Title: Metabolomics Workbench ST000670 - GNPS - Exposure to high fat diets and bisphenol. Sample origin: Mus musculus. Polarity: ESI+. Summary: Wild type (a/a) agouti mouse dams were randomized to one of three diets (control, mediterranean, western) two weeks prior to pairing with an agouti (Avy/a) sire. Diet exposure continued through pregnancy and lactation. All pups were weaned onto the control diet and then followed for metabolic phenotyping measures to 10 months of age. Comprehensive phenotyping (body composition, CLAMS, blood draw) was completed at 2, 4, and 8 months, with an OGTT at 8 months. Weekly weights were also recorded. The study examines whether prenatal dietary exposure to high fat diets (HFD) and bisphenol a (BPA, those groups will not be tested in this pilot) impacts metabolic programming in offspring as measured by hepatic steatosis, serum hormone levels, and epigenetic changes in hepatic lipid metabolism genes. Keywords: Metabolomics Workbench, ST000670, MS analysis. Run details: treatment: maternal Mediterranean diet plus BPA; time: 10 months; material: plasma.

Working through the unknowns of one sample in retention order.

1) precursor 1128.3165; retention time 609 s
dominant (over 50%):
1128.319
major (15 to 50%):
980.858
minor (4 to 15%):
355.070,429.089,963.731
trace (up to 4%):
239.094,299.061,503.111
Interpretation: Likely siloxane background ion. A better scan would help confirm this.

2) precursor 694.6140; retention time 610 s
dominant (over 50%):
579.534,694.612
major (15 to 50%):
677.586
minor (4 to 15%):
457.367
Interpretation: Mass differences fit NH3 to 677.586. Formula candidates: C46H80NO3+, score 0.90. If right, neutral C46H76O3, [M+NH4]+. Under C46H80NO3+: main product ions: 677.586 C46H77O3+, 457.367 C30H49O3+.

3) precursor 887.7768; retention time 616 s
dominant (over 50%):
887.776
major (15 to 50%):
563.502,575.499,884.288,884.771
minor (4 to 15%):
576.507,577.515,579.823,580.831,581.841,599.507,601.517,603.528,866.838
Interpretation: Best ion formula, uncertain: C55H103N2O6+. Another ion of the same compound would help confirm this.

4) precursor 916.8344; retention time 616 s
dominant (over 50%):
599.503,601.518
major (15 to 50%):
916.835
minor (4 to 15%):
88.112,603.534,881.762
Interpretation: Best ion formula, uncertain: C58H110NO6+.
Peak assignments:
601.518 C39H69O4+
603.534 C39H71O4+
916.835 C58H110NO6+ (precursor)

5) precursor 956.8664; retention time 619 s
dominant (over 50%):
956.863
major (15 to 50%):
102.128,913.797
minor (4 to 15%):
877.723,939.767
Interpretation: Best ion formula, uncertain: C61H114NO6+. A better scan would help confirm this.

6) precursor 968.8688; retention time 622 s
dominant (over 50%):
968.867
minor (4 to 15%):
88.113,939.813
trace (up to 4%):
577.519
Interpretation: Best ion formula, uncertain: C62H114NO6+. A better scan would help confirm this.
Peak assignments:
577.519 C37H69O4+
968.867 C62H114NO6+ (precursor)

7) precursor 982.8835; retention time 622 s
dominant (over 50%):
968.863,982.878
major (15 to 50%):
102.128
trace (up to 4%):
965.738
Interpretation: Best ion formula, uncertain: C63H116NO6+. Likely class: Glycerolipids. A better scan would help confirm this.
Peak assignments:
968.863 C62H114NO6+ loss of CH2
982.878 C63H116NO6+ (precursor)

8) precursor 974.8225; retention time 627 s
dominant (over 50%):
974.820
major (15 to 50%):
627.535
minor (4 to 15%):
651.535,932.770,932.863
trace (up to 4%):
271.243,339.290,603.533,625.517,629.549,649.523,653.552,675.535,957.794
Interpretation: Best ion formula, uncertain: C63H108NO6+.
Peak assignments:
271.243 C20H31+
339.290 C21H39O3+
603.533 C39H71O4+
625.517 C41H69O4+
627.535 C41H71O4+
629.549 C41H73O4+
649.523 C43H69O4+
651.535 C43H71O4+
653.552 C43H73O4+
675.535 C45H71O4+
932.770 C60H102NO6+ loss of C3H6
957.794 C63H105O6+ loss of NH3
974.820 C63H108NO6+ (precursor)

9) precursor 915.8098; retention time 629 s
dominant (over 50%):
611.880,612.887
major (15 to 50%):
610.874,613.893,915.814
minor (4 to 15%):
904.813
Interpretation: Best ion formula, uncertain: C57H107N2O6+. Another ion of the same compound would help confirm this. Much of the strong signal is not assigned to this ion.

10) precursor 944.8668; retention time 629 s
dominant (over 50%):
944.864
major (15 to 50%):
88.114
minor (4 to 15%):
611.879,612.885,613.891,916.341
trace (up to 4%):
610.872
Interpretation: Composition C60H114NO6+; not identified further. A better scan would help confirm this.

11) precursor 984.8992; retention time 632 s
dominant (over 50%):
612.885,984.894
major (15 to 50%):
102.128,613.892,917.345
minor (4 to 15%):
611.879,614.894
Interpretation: Best ion formula, uncertain: C63H118NO6+. A better scan would help confirm this.

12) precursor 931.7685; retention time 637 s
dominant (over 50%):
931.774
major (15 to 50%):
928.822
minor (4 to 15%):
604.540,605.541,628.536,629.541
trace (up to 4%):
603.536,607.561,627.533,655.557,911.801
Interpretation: Composition C59H104NaO6+; not identified further. Another ion of the same compound would help confirm this.

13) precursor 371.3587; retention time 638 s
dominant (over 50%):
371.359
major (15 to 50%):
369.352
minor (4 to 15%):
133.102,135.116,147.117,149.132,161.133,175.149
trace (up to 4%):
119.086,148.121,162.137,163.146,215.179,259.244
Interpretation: Small ions: 161.133 C12H17+, 149.132 C11H17+, 147.117 C11H15+, 135.116 C10H15+, 133.102 C10H13+, 119.086 C9H11+.

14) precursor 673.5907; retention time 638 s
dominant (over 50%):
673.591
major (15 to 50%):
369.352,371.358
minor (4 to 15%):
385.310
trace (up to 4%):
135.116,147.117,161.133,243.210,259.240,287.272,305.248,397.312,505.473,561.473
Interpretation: Probably CE 20:4, C47H76O2, as [M+H]+.
Peak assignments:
135.116 C10H15+
147.117 C11H15+
161.133 C12H17+
243.210 C18H27+
287.272 C21H35+
305.248 C20H33O2+
369.352 C27H45+
385.310 C26H41O2+
397.312 C27H41O2+
673.591 C47H77O2+ (precursor)

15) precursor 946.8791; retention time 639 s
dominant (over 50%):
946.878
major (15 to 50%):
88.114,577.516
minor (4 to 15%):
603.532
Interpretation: Best ion formula, uncertain: C60H116NO6+. Likely class: Glycerolipids.
Peak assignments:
577.516 C37H69O4+
603.532 C39H71O4+
946.878 C60H116NO6+ (precursor)
